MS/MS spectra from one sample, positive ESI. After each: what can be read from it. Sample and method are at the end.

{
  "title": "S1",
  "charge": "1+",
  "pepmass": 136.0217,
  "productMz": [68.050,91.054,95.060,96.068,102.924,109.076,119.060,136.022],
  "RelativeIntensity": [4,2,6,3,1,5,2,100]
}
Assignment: Tentative composition C7H6NS+. Elutes at 14.2 min.

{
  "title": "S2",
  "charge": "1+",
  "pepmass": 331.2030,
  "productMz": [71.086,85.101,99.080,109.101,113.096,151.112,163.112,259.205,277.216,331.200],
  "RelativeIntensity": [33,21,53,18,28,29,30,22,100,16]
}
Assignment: Fragments with one fitting formula: 163.112 C11H15O+, 151.112 C10H15O+, 113.096 C7H13O+, 109.101 C8H13+, 99.080 C6H11O+, 85.101 C6H13+, 71.086 C5H11+. Candidate ion formulas, none certain: C19H32KO2+ (score 0.12, explains 92%). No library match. Elutes at 14.2 min.

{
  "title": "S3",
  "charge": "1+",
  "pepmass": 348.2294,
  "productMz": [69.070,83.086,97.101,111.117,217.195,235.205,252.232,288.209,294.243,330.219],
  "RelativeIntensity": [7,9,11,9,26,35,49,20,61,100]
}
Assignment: Neutral losses: H2O to 330.219, C2H4O2 to 288.209. Fragments with one fitting formula: 111.117 C8H15+, 97.101 C7H13+, 83.086 C6H11+, 69.070 C5H9+. Candidate ion formulas, none certain: C18H35ClNO3+ (score 0.33, explains 100%). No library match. Elutes at 14.2 min.

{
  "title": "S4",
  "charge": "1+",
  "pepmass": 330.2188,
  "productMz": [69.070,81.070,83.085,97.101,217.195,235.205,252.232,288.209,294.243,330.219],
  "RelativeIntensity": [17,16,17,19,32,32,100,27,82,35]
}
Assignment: Neutral losses: HCl to 294.243, C2H2O to 288.209. Fragments with one fitting formula: 97.101 C7H13+, 83.085 C6H11+, 81.070 C6H9+, 69.070 C5H9+. No formula scored well. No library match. Elutes at 14.2 min.

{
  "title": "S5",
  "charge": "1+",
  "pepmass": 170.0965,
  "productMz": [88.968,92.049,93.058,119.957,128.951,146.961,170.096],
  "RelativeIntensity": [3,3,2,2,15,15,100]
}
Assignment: Ion formula C12H12N+; adduct and structure open. Elutes at 14.2 min.

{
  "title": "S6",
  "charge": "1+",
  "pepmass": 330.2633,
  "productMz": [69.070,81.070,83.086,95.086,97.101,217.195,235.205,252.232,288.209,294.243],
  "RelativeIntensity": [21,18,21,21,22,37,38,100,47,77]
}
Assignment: Ion C18H36NO4+, likely [M+H]+ of C18H35NO4; structure open. (p = 0.72). Elutes at 14.2 min.
Fragment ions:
- 69.070 = C5H9+
- 81.070 = C6H9+
- 83.086 = C6H11+
- 95.086 = C7H11+
- 97.101 = C7H13+
- 217.195 = C16H25+
- 235.205 = C16H27O+ loss of C2H9NO3
- 252.232 = C16H30NO+ loss of C2H6O3
- 294.243 = C18H32NO2+ loss of 2 H2O

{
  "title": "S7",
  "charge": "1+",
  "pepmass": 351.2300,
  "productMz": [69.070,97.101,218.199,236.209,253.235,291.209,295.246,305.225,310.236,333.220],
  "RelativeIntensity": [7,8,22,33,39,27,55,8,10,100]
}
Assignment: Neutral losses: H2O to 333.220, C2H4O2 to 291.209. Fragments with one fitting formula: 97.101 C7H13+, 69.070 C5H9+. No formula scored well. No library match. Elutes at 14.2 min.

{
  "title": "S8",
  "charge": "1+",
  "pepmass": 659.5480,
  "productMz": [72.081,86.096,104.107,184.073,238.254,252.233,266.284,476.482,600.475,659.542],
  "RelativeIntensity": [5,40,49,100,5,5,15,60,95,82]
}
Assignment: Neutral losses: C3H9N to 600.475. Candidate ion formulas, none certain: C37H76N2O5P+ (score 0.63, explains 77%). The first would be C37H75N2O5P as [M+H]+. Under C37H76N2O5P+: fragment formulas: 600.475 C34H67NO5P+, 476.482 C32H62NO+, 266.284 C18H36N+, 184.073 C5H15NO4P+, 104.107 C5H14NO+, 86.096 C5H12N+, 72.081 C4H10N+. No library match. Elutes at 14.3 min.

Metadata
Sample origin: Homo sapiens
Material: vaginal fluid
Method: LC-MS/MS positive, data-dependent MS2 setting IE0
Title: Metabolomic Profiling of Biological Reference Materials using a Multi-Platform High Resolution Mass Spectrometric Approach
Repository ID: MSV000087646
